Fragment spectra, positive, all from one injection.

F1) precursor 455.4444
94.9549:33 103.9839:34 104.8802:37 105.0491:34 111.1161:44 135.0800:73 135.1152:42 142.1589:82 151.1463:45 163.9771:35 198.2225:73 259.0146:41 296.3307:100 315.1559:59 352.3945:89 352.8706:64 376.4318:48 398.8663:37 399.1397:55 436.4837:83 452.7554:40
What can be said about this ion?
Ion formula probably C29H59O3+. A better scan would help confirm this. RT 3595 s.

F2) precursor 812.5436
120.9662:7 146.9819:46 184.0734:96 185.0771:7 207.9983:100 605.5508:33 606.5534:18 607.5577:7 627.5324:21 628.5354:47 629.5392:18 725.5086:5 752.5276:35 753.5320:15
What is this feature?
Probably PS 38:4, C44H78NO10P, as [M+H]+. RT 3611 s.
Peak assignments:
  184.0734 C5H15NO4P+
  605.5508 C39H73O4+

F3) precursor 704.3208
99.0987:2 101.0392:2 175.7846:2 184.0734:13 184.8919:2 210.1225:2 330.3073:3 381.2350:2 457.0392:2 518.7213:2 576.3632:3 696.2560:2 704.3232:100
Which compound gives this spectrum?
By mass alone: 101.0392 C8H5+. RT 3579 s.

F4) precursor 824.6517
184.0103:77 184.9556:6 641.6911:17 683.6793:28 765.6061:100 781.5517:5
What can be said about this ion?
Composition C48H91NO7P+; not identified further. A better scan would help confirm this. RT 3617 s.

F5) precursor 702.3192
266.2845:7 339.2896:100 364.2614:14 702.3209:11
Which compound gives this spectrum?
Ranked ion formulas (unconfirmed): C47H44NO5+, score 0.12. RT 3584 s.

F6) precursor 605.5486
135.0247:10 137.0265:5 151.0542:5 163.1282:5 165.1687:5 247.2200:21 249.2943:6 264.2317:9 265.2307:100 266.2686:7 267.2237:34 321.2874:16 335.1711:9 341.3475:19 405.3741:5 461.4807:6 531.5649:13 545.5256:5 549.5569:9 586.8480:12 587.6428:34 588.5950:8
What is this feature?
Composition C39H73O4+; not identified further. A better scan would help confirm this. RT 3606 s.

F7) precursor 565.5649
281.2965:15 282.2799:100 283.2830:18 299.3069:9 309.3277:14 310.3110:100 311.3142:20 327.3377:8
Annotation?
Likely N-[2-(hexadecanoylamino)ethyl]octadecanamide, CCCCCCCCCCCCCCCCCC(=O)NCCNC(=O)CCCCCCCCCCCCCCC or a close isomer (C36H72N2O2, [M+H]+). RT 3617 s.
Chance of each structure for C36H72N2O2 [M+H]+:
  N-[2-(hexadecanoylamino)ethyl]octadecanamide, CCCCCCCCCCCCCCCCCC(=O)NCCNC(=O)CCCCCCCCCCCCCCC 0.73
  something else 0.27
Peak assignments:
  281.2965 C18H37N2+
  282.2799 C18H36NO+
  299.3069 C18H39N2O+
  309.3277 C20H41N2+
  310.3110 C20H40NO+
  327.3377 C20H43N2O+

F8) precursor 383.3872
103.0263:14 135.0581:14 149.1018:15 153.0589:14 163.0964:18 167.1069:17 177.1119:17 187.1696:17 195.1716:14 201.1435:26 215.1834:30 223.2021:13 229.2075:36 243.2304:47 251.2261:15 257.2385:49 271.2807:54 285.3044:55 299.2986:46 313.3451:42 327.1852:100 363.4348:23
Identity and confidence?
Ion formula probably C25H51O2+. A better scan would help confirm this. Some main peaks are unassigned, so the spectrum may be mixed. RT 3592 s.

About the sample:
Species: Homo sapiens
Instrument: LTQ Orbitrap Velos
Study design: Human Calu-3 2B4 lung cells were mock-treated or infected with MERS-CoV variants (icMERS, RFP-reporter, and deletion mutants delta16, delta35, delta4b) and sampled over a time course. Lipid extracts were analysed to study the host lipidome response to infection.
Sample: time: 12 hours; treatment: MERS-CoV delta16 mutant infection; method: lipidomics, positive mode; material: Calu-3 2B4 cells
Title: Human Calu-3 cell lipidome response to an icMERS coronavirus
